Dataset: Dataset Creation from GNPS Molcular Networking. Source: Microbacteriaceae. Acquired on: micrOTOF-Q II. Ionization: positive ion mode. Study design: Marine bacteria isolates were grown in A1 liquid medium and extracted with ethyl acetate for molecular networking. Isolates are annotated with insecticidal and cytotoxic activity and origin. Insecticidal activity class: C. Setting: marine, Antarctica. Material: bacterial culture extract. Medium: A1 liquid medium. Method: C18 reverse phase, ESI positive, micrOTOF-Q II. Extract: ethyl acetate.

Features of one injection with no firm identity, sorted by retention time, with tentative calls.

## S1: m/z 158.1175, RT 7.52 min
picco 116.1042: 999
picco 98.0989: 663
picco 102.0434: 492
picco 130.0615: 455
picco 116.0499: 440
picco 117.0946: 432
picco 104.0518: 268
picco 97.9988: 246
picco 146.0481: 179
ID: Ion formula probably C8H16NO2+. Much of the strong signal is not assigned to this ion.

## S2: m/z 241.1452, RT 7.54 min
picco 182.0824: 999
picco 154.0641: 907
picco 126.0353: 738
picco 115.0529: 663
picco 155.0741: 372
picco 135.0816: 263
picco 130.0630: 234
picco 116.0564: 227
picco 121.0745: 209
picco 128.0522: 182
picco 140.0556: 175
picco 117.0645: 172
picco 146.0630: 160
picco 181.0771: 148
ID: Ion formula probably C14H17N4+.

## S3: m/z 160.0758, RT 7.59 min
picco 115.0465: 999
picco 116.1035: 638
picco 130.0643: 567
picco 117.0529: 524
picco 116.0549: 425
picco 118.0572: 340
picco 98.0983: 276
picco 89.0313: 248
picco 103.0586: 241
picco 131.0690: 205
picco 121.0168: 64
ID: Ion C10H10NO+, likely [M+H]+ of C10H9NO; structure open. Much of the strong signal is not assigned to this ion.

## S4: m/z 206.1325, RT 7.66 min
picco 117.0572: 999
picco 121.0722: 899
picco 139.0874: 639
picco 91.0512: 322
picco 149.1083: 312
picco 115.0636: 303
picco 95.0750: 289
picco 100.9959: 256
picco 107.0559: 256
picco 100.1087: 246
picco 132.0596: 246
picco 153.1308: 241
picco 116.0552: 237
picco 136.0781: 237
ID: Not annotated.

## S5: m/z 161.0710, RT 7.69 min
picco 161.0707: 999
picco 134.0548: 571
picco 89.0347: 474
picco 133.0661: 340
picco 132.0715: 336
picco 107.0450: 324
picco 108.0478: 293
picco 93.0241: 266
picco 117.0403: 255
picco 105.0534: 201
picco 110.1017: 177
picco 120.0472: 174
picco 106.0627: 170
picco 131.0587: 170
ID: Ion formula probably C9H9N2O+. Much of the strong signal is not assigned to this ion.

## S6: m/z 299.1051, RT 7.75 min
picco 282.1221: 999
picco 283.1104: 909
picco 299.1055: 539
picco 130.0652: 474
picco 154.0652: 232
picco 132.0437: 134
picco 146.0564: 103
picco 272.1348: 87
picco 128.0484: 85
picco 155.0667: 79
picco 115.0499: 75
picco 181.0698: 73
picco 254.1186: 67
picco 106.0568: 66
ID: By mass alone: 154.0652 C11H8N+, 130.0652 C9H8N+, 128.0484 C9H6N+, 115.0499 C4H7N2O2+. Often a marker: 130.0652 (indole methylene); isomers are possible.

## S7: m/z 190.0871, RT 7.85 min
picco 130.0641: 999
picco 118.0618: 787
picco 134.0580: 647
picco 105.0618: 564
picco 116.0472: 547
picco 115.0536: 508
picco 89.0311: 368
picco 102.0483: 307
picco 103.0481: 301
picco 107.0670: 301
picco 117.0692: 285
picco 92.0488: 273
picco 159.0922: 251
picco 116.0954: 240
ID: Losses from the precursor: C2H4O2 to 130.0641, C2H5NO2 to 115.0536. By mass alone: 130.0641 C9H8N+, 117.0692 C9H9+, 115.0536 C9H7+, 92.0488 C6H6N+. Often a marker: 130.0641 (indole methylene); isomers are possible.

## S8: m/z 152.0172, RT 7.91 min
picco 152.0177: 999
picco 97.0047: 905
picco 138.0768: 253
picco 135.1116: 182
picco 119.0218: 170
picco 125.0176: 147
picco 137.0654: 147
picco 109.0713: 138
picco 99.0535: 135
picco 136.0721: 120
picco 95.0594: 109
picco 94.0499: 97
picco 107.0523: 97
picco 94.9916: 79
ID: No annotation.

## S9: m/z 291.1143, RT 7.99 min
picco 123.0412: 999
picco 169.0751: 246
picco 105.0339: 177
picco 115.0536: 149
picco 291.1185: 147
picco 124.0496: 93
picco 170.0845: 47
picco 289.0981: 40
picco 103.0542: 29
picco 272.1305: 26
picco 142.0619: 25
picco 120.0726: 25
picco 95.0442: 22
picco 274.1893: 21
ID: By mass alone: 115.0536 C9H7+.

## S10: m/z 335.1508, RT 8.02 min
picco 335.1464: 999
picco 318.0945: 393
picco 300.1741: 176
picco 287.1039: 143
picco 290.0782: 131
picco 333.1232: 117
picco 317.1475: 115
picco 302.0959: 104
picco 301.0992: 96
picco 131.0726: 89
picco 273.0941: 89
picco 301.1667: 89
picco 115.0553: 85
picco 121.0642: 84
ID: By mass alone: 121.0642 C8H9O+.

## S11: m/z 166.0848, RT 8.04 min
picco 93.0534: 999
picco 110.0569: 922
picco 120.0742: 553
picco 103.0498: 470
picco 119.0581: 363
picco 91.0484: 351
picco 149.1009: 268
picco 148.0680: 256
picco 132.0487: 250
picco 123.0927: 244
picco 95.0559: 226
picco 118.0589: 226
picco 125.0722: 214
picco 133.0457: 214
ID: Unassigned.

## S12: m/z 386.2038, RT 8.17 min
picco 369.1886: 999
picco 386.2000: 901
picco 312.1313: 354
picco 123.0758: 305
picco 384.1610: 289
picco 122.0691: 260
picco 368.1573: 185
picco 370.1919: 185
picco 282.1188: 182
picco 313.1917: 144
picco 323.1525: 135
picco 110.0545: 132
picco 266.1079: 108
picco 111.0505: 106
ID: Unassigned.

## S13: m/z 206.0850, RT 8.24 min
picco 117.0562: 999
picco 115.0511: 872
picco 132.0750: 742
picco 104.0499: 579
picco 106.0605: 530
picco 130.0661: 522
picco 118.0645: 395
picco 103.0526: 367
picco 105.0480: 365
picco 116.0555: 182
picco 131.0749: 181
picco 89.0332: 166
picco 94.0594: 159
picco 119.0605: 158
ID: Unknown.

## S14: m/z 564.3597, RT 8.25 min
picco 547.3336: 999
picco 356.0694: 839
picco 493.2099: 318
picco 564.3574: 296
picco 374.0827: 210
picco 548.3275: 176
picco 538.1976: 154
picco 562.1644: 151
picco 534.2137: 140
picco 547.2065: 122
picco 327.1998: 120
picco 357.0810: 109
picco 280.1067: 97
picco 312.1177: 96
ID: Ion formula C24H54NO13+; adduct and structure open. This scan alone may not settle the call.

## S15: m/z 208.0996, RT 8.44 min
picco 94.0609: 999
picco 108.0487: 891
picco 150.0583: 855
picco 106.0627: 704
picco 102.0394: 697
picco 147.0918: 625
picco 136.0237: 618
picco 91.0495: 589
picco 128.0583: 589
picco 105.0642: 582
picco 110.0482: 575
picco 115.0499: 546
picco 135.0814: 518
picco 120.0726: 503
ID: Unknown.

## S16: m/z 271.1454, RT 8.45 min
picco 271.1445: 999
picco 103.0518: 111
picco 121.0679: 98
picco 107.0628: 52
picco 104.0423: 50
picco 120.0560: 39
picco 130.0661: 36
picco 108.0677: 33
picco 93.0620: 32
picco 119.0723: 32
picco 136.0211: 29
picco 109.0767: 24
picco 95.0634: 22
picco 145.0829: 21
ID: Not annotated.

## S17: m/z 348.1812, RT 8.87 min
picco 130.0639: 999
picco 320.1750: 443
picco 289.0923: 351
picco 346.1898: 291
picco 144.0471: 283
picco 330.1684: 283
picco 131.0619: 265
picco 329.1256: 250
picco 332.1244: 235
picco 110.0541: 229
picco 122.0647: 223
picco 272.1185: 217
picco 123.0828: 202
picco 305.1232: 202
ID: Losses from the precursor: H2O to 330.1684. By mass alone: 130.0639 C9H8N+. Often a marker: 130.0639 (indole methylene); isomers are possible.

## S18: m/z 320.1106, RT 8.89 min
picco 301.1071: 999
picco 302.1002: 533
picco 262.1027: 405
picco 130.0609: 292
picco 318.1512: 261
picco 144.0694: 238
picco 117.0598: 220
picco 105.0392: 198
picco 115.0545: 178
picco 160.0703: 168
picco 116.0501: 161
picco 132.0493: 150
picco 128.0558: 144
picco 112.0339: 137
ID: By mass alone: 115.0545 C9H7+.

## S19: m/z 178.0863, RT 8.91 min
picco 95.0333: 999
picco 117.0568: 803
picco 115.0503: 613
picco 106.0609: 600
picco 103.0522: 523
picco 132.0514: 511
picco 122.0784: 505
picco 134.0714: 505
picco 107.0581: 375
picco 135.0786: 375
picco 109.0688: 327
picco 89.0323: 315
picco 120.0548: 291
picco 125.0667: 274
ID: Ion formula probably C10H12NO2+. Much of the strong signal is not assigned to this ion.

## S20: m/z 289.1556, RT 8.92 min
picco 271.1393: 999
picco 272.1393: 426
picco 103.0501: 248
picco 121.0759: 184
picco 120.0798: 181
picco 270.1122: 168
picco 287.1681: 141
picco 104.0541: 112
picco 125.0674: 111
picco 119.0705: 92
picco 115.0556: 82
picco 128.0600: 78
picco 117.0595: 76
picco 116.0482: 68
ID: Ion formula probably C16H21N2O3+. Much of the strong signal is not assigned to this ion.

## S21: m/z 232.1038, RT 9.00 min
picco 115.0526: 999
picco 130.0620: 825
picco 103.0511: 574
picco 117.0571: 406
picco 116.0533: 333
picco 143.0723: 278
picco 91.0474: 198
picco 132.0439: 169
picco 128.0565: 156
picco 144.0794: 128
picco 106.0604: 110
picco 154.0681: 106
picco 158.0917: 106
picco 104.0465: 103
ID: By mass alone: 158.0917 C6H12N3O2+.

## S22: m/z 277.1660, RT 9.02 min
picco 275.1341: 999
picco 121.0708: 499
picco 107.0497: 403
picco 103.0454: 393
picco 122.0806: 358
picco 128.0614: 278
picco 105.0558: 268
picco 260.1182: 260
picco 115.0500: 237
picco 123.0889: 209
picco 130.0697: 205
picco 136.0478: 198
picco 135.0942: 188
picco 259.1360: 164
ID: No confident match or formula.

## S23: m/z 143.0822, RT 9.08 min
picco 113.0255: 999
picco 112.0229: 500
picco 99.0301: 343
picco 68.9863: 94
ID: Ion formula probably C6H11N2O2+. This scan alone may not settle the call. Much of the strong signal is not assigned to this ion.

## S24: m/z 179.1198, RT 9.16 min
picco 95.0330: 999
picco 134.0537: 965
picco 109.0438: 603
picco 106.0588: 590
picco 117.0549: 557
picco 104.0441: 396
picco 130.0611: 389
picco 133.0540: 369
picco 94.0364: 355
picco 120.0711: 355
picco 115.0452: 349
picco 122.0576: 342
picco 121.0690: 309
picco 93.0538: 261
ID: No confident match or formula.

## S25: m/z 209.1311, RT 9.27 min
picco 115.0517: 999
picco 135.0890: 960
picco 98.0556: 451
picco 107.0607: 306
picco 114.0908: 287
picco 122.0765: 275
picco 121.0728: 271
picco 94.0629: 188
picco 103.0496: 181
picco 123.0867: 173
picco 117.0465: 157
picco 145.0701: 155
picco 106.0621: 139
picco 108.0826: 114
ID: No annotation.

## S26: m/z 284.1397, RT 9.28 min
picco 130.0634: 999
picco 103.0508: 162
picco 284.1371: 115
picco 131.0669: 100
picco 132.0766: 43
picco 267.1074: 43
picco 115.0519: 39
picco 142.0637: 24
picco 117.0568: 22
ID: Ion formula C16H18N3O2+; adduct and structure open. This scan alone may not settle the call. Much of the strong signal is not assigned to this ion.

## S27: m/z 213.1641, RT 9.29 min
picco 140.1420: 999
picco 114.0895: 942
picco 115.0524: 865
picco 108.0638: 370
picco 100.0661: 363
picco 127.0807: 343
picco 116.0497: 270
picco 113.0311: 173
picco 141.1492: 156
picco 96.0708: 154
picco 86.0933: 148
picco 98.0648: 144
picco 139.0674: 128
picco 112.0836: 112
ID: No confident match or formula.

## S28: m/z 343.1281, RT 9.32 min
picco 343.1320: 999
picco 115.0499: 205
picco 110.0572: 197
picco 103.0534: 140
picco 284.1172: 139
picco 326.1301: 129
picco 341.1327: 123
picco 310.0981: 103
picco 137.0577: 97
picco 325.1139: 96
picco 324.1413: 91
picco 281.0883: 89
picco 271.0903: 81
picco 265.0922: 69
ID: By mass alone: 115.0499 C4H7N2O2+, 103.0534 C8H7+.

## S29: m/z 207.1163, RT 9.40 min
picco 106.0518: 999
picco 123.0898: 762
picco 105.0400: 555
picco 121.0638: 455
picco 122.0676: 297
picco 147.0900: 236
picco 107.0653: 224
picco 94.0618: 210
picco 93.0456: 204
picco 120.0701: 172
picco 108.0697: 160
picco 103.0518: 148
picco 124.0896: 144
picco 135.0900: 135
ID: No annotation.
